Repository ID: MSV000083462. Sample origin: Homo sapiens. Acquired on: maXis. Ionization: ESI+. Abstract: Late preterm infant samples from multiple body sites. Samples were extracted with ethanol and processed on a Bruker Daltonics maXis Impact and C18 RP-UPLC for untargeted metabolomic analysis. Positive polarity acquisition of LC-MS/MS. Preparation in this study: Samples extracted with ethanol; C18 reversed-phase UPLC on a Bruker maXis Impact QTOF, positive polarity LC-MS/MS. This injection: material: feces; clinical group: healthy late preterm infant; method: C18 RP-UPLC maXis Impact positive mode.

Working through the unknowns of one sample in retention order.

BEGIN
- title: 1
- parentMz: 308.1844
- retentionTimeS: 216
91.056: 5
93.070: 4 <C7H9+>
94.072: 3
103.054: 7 <C8H7+>
105.045: 4
107.085: 4
109.070: 3
121.065: 100 <C8H9O+>
122.070: 9
125.059: 5 <C7H9O2+>
135.080: 4
145.101: 4
148.075: 16 <C9H10NO+>
149.078: 4
150.092: 4
194.079: 8
216.142: 3
245.068: 4
289.138: 6
290.211: 18
291.155: 5
306.207: 6
END
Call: C17H26NO4+; most likely C17H25NO4 as [M+H]+. No structure assigned. This scan alone may not settle the call.
Candidates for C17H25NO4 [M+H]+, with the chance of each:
  O=C(O)CCCCCCCC(=O)NCCc1ccc(O)cc1 (in silico), p=9%
  Tyr-C8:0, CCCCCCCC(=O)NC(Cc1ccc(O)cc1)C(=O)O, p=3%
  something else, p=88%

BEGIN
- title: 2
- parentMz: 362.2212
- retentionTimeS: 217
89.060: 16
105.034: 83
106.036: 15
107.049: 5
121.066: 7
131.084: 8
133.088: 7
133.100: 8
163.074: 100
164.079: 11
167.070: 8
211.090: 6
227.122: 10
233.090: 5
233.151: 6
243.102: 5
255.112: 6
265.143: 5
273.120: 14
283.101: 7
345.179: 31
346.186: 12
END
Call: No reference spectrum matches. No confident formula. Low-mass fragments fit 133.100 C10H13+, 107.049 C7H7O+.

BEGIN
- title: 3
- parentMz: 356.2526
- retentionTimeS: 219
69.072: 5
86.097: 16
95.085: 5 <C7H11+>
98.097: 100 <C6H12N+>
100.113: 14
105.034: 34 <C7H5O+>
121.065: 12
127.122: 7 <C7H15N2+>
130.065: 8 <C9H8N+>
151.077: 5
155.118: 24 <C8H15N2O+>
161.055: 5 <C5H9N2O4+>
163.073: 16 <C8H9N3O+•>
169.171: 5
180.101: 5 <C10H14NO2+>
183.185: 61 <C11H23N2+>
184.189: 6
193.124: 5
200.092: 7
211.179: 35 <C12H23N2O+>
212.187: 5
243.171: 7 <C12H23N2O3+>
END
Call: Best ion formula, uncertain: C18H34N3O4+.

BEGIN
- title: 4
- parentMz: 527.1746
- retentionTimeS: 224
125.059: 1
140.045: 2
153.054: 9 <C8H9O3+>
154.061: 3
155.070: 4
171.064: 1
181.049: 100 <C9H9O4+>
182.052: 10
183.055: 1
185.080: 23 <C9H13O4+>
186.084: 3
199.060: 6 <C9H11O5+>
325.090: 5 <C15H17O8+>
326.090: 1
343.101: 2
END
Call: [M+H]+ of C24H30O13; a weak lead is COc1cc(C(=O)OCC2OC(Oc3cc(OC)c(OC)c(OC)c3)C(O)C(O)C2O)cc(OC)c1O or something close to it. Likely class: Tannins.
Candidates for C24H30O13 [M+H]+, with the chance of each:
  COc1cc(C(=O)OCC2OC(Oc3cc(OC)c(OC)c(OC)c3)C(O)C(O)C2O)cc(OC)c1O, p=12%
  COc1cc(OC)c(OC2OC(COC(=O)c3cc(OC)c(O)c(OC)c3)C(O)C(O)C2O)c(OC)c1 (in silico), p=4%
  something else, p=84%

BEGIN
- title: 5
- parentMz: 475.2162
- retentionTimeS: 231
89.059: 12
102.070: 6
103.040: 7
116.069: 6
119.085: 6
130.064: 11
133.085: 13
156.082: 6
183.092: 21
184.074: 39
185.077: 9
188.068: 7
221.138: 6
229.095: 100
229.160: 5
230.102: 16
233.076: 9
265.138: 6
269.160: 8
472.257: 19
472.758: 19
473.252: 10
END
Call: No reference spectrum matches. No confident formula. Low-mass fragments fit 119.085 C9H11+, 89.059 C4H9O2+.

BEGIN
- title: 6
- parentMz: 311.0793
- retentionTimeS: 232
92.050: 20 <C6H6N+ (*c1ccc(N)cc1)>
93.055: 2
108.044: 36 <C6H6NO+>
109.047: 2
110.060: 3
125.058: 2
127.050: 4
141.053: 4
154.060: 10 <C6H8N3O2+ (*Nc1cc(OC)nc(OC)n1)>
155.068: 9
156.011: 41 <C6H6NO2S+ (*S(=O)(=O)c1ccc(N)cc1)>
156.076: 100 <C6H10N3O2+ (*Nc1cc(OC)nc(OC)n1)>
157.013: 3
157.079: 7
158.006: 1
173.057: 7
218.022: 8 <C6H8N3O4S+ (*S(=O)(=O)Nc1cc(OC)nc(OC)n1)>
230.079: 5
236.033: 1
245.102: 12 <C12H13N4O2+>
246.105: 2
311.079: 19 <precursor>
END
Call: [M+H]+ of C12H14N4O4S, probably Sulfadimethoxine, COc1cc(NS(=O)(=O)c2ccc(N)cc2)nc(OC)n1. Likely class: Benzene and substituted derivatives.
Candidates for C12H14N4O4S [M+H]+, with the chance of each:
  Sulfadimethoxine, COc1cc(NS(=O)(=O)c2ccc(N)cc2)nc(OC)n1, p=79%
  sulphamoprine, COc1cc(OC)nc(NS(=O)(=O)c2ccc(N)cc2)n1, p=9%
  Sulfadoxine, COc1ncnc(NS(=O)(=O)c2ccc(N)cc2)c1OC, p=5%
  something else, p=7%

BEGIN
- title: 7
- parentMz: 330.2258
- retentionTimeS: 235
67.055: 3
81.069: 1
85.029: 2
93.069: 1
105.034: 24 <C7H5O+>
107.086: 2
109.102: 23 <C8H13+>
110.106: 1
125.059: 1
127.111: 9 <C8H15O+>
133.101: 1
144.101: 3
149.059: 100 <C9H9O2+>
149.133: 2
150.062: 7
167.143: 1
173.094: 1
213.109: 2
241.095: 5
255.112: 4
283.109: 2
330.225: 10 <precursor>
END
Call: Best ion formula, uncertain: C17H32NO5+.

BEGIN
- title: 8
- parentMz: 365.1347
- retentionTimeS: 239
93.048: 5
95.061: 7
110.071: 100
111.074: 5
121.064: 4
133.099: 6
147.116: 6 <C11H15+>
156.076: 34
157.080: 6
157.101: 4
165.054: 4
191.108: 3
249.107: 4
277.094: 6
302.185: 23
317.093: 8
347.182: 4
348.192: 6
349.193: 9
363.177: 13
363.214: 23
365.132: 29 <precursor>
END
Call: Best ion formula, uncertain: C20H22NaO5+. This scan alone may not settle the call.

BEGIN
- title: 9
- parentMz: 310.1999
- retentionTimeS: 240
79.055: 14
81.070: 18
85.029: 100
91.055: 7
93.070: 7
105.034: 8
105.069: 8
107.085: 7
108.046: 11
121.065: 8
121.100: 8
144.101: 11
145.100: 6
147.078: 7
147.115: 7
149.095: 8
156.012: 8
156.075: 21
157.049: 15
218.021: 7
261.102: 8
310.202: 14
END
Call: The ion is C17H28NO4+.

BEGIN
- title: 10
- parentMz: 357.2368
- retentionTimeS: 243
84.082: 100
85.085: 10
105.034: 35 <C7H5O+>
105.072: 12
129.102: 75 <C6H13N2O+>
130.086: 69 <C6H12NO2+>
133.100: 8 <C10H13+>
137.130: 7
147.114: 62
148.119: 7
151.075: 7 <C9H11O2+>
155.081: 7 <C7H11N2O2+>
163.075: 46 <C10H11O2+>
165.125: 18
193.122: 23 <C12H17O2+>
239.172: 13
276.192: 13
293.221: 10 <C17H29N2O2+>
321.216: 35 <C18H29N2O3+>
322.223: 9
355.283: 6
357.241: 11 <precursor>
END
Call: C18H33N2O5+; most likely C18H32N2O5 as [M+H]+. No structure assigned. Likely class: Carboxylic acids and derivatives.

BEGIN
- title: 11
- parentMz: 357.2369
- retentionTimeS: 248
84.082: 100
105.033: 14 <C7H5O+>
105.070: 4 <C8H9+>
119.085: 6 <C9H11+>
123.117: 5 <C9H15+>
129.102: 60 <C6H13N2O+>
130.086: 53 <C6H12NO2+>
131.088: 6
133.101: 6 <C10H13+>
141.054: 7 <C7H9O3+>
147.115: 51
155.082: 6 <C7H11N2O2+>
163.075: 16 <C10H11O2+>
165.125: 10
193.122: 13 <C12H17O2+>
275.212: 6 <C17H27N2O+>
276.196: 6 <C17H26NO2+>
293.217: 6
303.206: 8 <C18H27N2O2+>
321.217: 34 <C18H29N2O3+>
322.221: 5
357.235: 17 <precursor>
END
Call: C18H33N2O5+; most likely C18H32N2O5 as [M+H]+. No structure assigned. Likely class: Carboxylic acids and derivatives.

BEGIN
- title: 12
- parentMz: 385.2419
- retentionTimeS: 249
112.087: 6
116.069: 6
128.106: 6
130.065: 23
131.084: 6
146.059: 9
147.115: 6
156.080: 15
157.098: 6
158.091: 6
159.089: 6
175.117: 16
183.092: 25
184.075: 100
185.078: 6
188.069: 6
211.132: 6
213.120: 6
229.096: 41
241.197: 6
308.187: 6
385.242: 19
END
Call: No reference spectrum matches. No confident formula. Low-mass fragments fit 158.091 C6H12N3O2+, 156.080 C11H10N+, 130.065 C9H8N+.

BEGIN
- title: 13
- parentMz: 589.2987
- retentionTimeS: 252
343.163: 100 <C19H23N2O4+>
344.167: 20
345.169: 3
464.216: 7 <C26H30N3O5+>
465.223: 6 <C28H33O6+>
466.229: 3
467.239: 3
587.283: 3
589.299: 11 <precursor>
END
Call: Tentatively C=CC1=C(C)C(CC2=NC(=Cc3[nH]c(CC4NC(=O)C(C)=C4CC)c(C)c3CCC(=O)O)C(CCC(=O)O)=C2C)NC1=O (C33H40N4O6, [M+H]+). Likely class: Tetrapyrroles and derivatives.
Candidates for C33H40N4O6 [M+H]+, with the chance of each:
  C=CC1=C(C)C(CC2=NC(=Cc3[nH]c(CC4NC(=O)C(C)=C4CC)c(C)c3CCC(=O)O)C(CCC(=O)O)=C2C)NC1=O, p=59%
  something else, p=41%

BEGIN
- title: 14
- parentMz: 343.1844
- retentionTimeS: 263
74.024: 15
87.055: 8
91.056: 8
105.033: 95 <C7H5O+>
105.069: 9 <C8H9+>
106.037: 8
107.084: 10 <C8H11+>
109.065: 12 <C7H9O+>
121.064: 9 <C8H9O+>
121.099: 10
133.061: 42
133.100: 10 <C10H13+>
147.116: 26 <C11H15+>
151.071: 9
151.110: 10
163.075: 100 <C10H11O2+>
164.079: 8
165.124: 13
193.120: 17
236.164: 8
262.142: 11
291.109: 12
END
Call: Best ion formula, uncertain: C14H32O7P+. This spectrum alone may not be enough to confirm it.
Candidates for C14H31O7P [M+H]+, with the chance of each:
  bis(2-butoxyethyl) 2-hydroxyethyl phosphate, CCCCOCCOP(=O)(OCCO)OCCOCCCC, p=10%
  something else, p=90%

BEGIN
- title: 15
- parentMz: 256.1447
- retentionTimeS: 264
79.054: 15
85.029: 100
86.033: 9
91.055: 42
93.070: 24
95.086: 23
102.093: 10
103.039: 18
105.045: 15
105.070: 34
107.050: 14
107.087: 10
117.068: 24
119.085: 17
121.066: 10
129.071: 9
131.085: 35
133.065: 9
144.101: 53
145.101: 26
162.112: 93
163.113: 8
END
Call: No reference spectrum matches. No confident formula. Low-mass fragments fit 145.101 C11H13+, 131.085 C10H11+, 119.085 C9H11+, 105.070 C8H9+, 105.045 C6H5N2+, 95.086 C7H11+, 93.070 C7H9+, 91.055 C7H7+, 79.054 C6H7+.

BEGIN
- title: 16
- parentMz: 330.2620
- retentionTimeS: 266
81.070: 1
83.086: 1
95.050: 2
95.088: 1
97.102: 1
105.033: 23 <C7H5O+>
106.038: 2
107.086: 1
109.101: 4
125.059: 2
127.112: 2
142.158: 2
144.137: 31 <C8H18NO+>
145.102: 1
145.140: 2
149.059: 100 <C9H9O2+>
150.061: 7
209.117: 3
295.189: 1
END
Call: Best ion formula, uncertain: C18H36NO4+.

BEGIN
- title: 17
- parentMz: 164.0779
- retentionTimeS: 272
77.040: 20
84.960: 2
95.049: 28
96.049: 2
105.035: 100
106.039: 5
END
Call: The ion is C10H11O2+. What was isolated is the M+1 isotope of that ion.

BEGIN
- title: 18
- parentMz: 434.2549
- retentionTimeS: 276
81.070: 22 <C6H9+>
95.085: 23 <C7H11+>
109.102: 39
121.102: 33
123.116: 24 <C9H15+>
132.011: 23 <C4H6NO2S+>
135.115: 27
137.095: 19 <C9H13O+>
147.116: 24 <C11H15+>
149.131: 44 <C11H17+>
151.112: 41 <C10H15O+>
155.104: 33
159.117: 27 <C12H15+>
161.131: 28
162.112: 35 <C7H16NO3+>
177.125: 21
244.135: 25 <C12H22NO2S+>
277.216: 93 <C18H29O2+>
295.225: 100 <C18H31O3+>
316.157: 20 <C15H26NO4S+>
398.237: 42 <C21H36NO4S+>
416.241: 27
END
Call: C21H40NO6S+; most likely C21H39NO6S as [M+H]+. No structure assigned.

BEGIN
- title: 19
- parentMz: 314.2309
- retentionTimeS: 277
83.087: 1
85.029: 35 <C4H5O2+>
86.033: 1
95.050: 2
97.065: 1
105.033: 35 <C7H5O+>
106.037: 2
133.101: 1
135.117: 3
144.102: 5 <C7H14NO2+>
145.100: 1
147.119: 1
149.059: 100 <C9H9O2+>
150.062: 11
153.126: 4
157.049: 4 <C7H9O4+>
197.004: 1
209.057: 4
215.022: 2
255.158: 6 <C14H23O4+>
256.161: 1
314.232: 7 <precursor>
END
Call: The ion is C17H32NO4+. This scan alone may not settle the call.

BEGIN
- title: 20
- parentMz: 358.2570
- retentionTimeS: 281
81.070: 39 <C6H9+>
85.030: 43
93.071: 7
95.086: 93 <C7H11+>
96.089: 8
105.033: 31 <C7H5O+>
111.044: 17 <C6H7O2+>
137.132: 100 <C10H17+>
138.135: 9
144.101: 30 <C7H14NO2+>
145.048: 8
153.127: 7 <C10H17O+>
155.106: 5 <C9H15O2+>
155.142: 65 <C10H19O+>
156.142: 6
159.114: 7
161.131: 7 <C12H17+>
163.074: 30 <C10H11O2+>
195.137: 8 <C12H19O2+>
299.186: 10 <C16H27O5+>
356.242: 11
358.256: 94 <precursor>
END
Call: C19H36NO5+; most likely C19H35NO5 as [M+H]+. No structure assigned.

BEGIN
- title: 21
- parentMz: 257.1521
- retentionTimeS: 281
81.071: 16
85.029: 97 <C4H5O2+>
91.055: 35 <C7H7+>
93.069: 13 <C7H9+>
95.049: 15 <C6H7O+>
95.086: 22 <C7H11+>
102.090: 17
103.037: 11
105.033: 53 <C7H5O+>
105.070: 66 <C8H9+>
107.048: 31 <C7H7O+>
107.085: 12 <C8H11+>
119.085: 35 <C9H11+>
133.064: 21 <C9H9O+>
133.100: 16 <C10H13+>
144.101: 76
145.103: 11
147.080: 17 <C10H11O+>
162.113: 100
163.076: 26 <C10H11O2+>
163.115: 14
165.090: 16 <C10H13O2+>
END
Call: The ion is C17H21O2+. This scan alone may not settle the call.

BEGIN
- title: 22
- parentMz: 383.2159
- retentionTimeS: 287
70.067: 12
85.030: 12
93.070: 6 <C7H9+>
95.086: 9
105.069: 6 <C8H9+>
107.085: 7 <C8H11+>
109.102: 22 <C8H13+>
114.056: 6
116.070: 100 <C5H10NO2+>
117.072: 5
147.116: 11 <C11H15+>
165.127: 6 <C11H17O+>
166.086: 9 <C9H12NO2+>
173.091: 30 <C7H13N2O3+>
180.099: 14
191.106: 5 <C12H15O2+>
193.122: 7 <C12H17O2+>
204.136: 6
222.148: 38 <C13H20NO2+>
223.148: 7 <C17H19+>
229.107: 6 <C11H17O5+>
250.147: 5
END
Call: C19H31N2O6+; most likely C19H30N2O6 as [M+H]+. No structure assigned. Likely class: Carboxylic acids and derivatives.
